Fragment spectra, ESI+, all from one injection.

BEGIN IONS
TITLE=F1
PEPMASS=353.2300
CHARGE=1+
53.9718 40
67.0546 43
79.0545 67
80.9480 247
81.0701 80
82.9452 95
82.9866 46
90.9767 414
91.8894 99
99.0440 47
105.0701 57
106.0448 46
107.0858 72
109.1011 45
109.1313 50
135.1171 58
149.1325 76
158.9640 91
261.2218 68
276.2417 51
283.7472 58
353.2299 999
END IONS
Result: Ion formula probably C18H34NaO5+. This scan alone may not settle the call. RT = 246 s

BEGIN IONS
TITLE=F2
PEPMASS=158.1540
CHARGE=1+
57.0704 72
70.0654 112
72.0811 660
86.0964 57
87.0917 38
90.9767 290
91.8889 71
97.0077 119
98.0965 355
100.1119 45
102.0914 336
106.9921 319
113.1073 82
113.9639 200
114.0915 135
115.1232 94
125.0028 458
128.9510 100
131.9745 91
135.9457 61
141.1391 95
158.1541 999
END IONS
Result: Ion C9H20NO+, likely [M+H]+ of C9H19NO; structure open. RT = 254 s

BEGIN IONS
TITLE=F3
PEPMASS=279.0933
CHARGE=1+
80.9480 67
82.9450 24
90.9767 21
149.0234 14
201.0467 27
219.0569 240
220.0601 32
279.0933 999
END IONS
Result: Ion formula probably C18H16OP+. This scan alone may not settle the call. RT = 250 s

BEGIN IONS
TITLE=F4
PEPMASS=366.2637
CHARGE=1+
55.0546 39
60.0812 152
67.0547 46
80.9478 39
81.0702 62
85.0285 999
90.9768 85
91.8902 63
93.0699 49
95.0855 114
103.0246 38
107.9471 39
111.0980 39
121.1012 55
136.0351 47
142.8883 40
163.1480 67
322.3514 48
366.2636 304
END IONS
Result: A weak lead: CAR 14:3, C21H35NO4, [M+H]+. Estimated probability 0.66. RT = 253 s.
Fragment ions: 60.0812 C3H10N+; 67.0547 C5H7+; 81.0702 C6H9+; 85.0285 C4H5O2+; 93.0699 C7H9+; 95.0855 C7H11+; 121.1012 C9H13+; 163.1480 C12H19+; 366.2636 C21H36NO4+ (precursor)

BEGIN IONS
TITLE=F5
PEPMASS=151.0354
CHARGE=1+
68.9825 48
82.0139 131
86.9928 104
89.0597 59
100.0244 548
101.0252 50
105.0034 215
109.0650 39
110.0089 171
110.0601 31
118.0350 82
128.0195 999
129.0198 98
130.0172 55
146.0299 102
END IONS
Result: Probably not a sample metabolite as such: magnesium adduct ion, MgC5H7N2O2+. Estimated probability 0.79. RT = 256 s

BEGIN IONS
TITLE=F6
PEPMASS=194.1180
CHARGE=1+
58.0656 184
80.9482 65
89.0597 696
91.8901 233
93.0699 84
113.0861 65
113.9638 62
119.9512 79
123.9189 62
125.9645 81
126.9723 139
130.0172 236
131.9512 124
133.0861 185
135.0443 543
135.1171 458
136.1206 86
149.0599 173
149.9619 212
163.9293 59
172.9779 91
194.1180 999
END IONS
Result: Ion formula probably C11H16NO2+. This scan alone may not settle the call. Estimated probability 0.78. RT = 259 s.
Ranked candidates: (3-carboxyphenyl)methyl-trimethylazanium, C[N+](C)(C)Cc1cccc(C(=O)O)c1 as [M]+ 24%; (4-carboxyphenyl)methyl-trimethylazanium, C[N+](C)(C)Cc1ccc(C(=O)O)cc1 as [M]+ 13%; 1,3-Benzodioxolylbutanamine, CCC(N)Cc1ccc2c(c1)OCO2 as [M+H]+ 5%; not listed 58%
Fragment ions: 58.0656 C3H8N+; 93.0699 C7H9+; 135.0443 C8H7O2+; 135.1171 C10H15+; 149.0599 C9H9O2+; 194.1180 C11H16NO2+ (precursor)

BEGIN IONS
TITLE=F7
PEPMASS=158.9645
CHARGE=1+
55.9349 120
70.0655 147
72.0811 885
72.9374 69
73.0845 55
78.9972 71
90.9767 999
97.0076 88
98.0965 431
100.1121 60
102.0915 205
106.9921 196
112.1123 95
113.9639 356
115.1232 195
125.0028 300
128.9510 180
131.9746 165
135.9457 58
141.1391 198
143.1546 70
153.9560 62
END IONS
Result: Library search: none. No confident formula. RT = 262 s

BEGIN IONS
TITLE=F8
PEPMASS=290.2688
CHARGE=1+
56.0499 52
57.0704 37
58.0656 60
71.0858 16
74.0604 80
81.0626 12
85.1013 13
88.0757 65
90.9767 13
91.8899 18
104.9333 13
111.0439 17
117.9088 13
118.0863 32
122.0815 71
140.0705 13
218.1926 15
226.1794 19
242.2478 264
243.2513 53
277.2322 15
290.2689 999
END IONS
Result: Ion C16H36NO3+, likely [M+H]+ of C16H35NO3; structure open. Estimated probability 0.89. RT = 256 s.
Ranked candidates for C16H35NO3 [M+H]+: N,N-bis(2-hydroxyethyl)dodecan-1-amine oxide, CCCCCCCCCCCC[N+]([O-])(CCO)CCO 49%; not listed 51%
Fragment ions: 56.0499 C3H6N+; 57.0704 C4H9+; 58.0656 C3H8N+; 71.0858 C5H11+; 74.0604 C3H8NO+; 85.1013 C6H13+; 88.0757 C4H10NO+; 118.0863 C5H12NO2+; 122.0815 C4H12NO3+; 242.2478 C15H32NO+; 290.2689 C16H36NO3+ (precursor)

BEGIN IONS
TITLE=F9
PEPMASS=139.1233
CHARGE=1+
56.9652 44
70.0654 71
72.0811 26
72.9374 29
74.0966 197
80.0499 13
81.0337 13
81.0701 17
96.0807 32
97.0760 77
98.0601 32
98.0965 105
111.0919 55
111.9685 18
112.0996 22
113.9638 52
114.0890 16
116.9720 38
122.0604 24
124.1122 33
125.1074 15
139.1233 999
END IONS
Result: Ion formula probably C8H15N2+. The call may need more than this one scan. Estimated probability 0.73. RT = 259 s.
Fragment ions: 70.0654 C4H8N+; 72.0811 C4H10N+; 74.0966 C4H12N+; 80.0499 C5H6N+; 81.0701 C6H9+; 96.0807 C6H10N+; 97.0760 C5H9N2+; 98.0965 C6H12N+; 111.0919 C6H11N2+; 125.1074 C7H13N2+; 139.1233 C8H15N2+ (precursor)

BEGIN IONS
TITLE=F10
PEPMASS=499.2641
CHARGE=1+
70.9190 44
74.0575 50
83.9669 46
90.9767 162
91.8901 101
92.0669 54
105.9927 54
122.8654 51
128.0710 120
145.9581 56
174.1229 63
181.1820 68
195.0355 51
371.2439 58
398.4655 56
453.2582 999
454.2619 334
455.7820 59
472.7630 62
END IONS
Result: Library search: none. No confident formula. Precursor loses CH2O2 to 453.2582. Low-mass fragments fit 128.0710 C6H10NO2+. RT = 257 s

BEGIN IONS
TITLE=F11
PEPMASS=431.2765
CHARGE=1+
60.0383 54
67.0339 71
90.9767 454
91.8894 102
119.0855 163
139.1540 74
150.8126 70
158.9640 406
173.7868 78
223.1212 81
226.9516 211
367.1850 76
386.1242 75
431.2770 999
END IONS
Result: Ion formula probably C24H40NaO5+. Another ion of the same compound would help confirm this. Much of the strong signal is not assigned to this ion. RT = 257 s

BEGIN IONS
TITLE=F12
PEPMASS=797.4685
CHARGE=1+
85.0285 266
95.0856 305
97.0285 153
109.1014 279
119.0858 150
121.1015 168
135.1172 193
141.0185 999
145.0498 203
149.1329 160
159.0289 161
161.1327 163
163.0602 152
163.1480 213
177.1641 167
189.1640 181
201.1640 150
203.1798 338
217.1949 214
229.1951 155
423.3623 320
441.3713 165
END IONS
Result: [M+H]+ of C42H68O14; a weak lead is Soyasaponin III, CC1(C)CC(O)C2(C)CCC3(C)C(=CCC4C5(C)CCC(OC6OC(C(=O)O)C(O)C(O)C6OC6OC(CO)C(O)C(O)C6O)C(C)(CO)C5CCC43C)C2C1 or something close to it. Estimated probability 0.52. RT = 261 s.
Ranked candidates for C42H68O14 [M+H]+: Soyasaponin III, CC1(C)CC(O)C2(C)CCC3(C)C(=CCC4C5(C)CCC(OC6OC(C(=O)O)C(O)C(O)C6OC6OC(CO)C(O)C(O)C6O)C(C)(CO)C5CCC43C)C2C1 29%; not listed 71%
Fragment ions: 85.0285 C4H5O2+; 95.0856 C7H11+; 97.0285 C5H5O2+; 109.1014 C8H13+; 119.0858 C9H11+; 121.1015 C9H13+; 135.1172 C10H15+; 141.0185 C6H5O4+; 145.0498 C6H9O4+; 149.1329 C11H17+; 159.0289 C6H7O5+; 161.1327 C12H17+; 163.0602 C6H11O5+; 163.1480 C12H19+; 177.1641 C13H21+; 189.1640 C14H21+; 201.1640 C15H21+; 203.1798 C15H23+; 217.1949 C16H25+; 229.1951 C17H25+; 423.3623 C30H47O+

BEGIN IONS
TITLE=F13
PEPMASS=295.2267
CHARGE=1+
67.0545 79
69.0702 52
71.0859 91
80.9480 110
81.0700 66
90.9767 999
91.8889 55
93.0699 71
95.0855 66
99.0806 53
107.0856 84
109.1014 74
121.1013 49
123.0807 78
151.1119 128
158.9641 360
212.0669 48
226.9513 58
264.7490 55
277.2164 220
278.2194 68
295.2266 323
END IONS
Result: Ion C18H31O3+, likely [M+H]+ of C18H30O3; structure open. Much of the strong signal is not assigned to this ion. RT = 246 s

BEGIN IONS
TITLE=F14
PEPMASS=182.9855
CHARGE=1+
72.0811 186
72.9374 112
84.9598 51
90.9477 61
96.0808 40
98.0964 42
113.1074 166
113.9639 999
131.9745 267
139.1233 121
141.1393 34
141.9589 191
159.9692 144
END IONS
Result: Reads as inorganic or metal-containing ion. Estimated probability 0.80. RT = 260 s

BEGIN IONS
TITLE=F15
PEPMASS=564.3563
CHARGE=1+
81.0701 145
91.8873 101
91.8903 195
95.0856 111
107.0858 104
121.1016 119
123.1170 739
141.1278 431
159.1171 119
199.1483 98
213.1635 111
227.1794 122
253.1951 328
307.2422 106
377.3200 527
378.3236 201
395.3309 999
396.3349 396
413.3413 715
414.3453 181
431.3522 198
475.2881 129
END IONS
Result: Ion C28H54NO8S+, likely [M+NH4]+ of C28H50O8S; structure open. RT = 259 s

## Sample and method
Source: Mus musculus
MS platform: Q Exactive
Study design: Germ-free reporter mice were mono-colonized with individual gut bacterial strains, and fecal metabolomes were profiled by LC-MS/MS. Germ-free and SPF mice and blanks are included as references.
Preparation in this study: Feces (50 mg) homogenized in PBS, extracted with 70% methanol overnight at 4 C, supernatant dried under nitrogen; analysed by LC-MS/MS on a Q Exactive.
This injection: material: feces; treatment: mono-colonized with Fusobacterium mortiforum
Study: Mono-Colonized GF Reporter Mice
Tags: Germ-free, Mouse
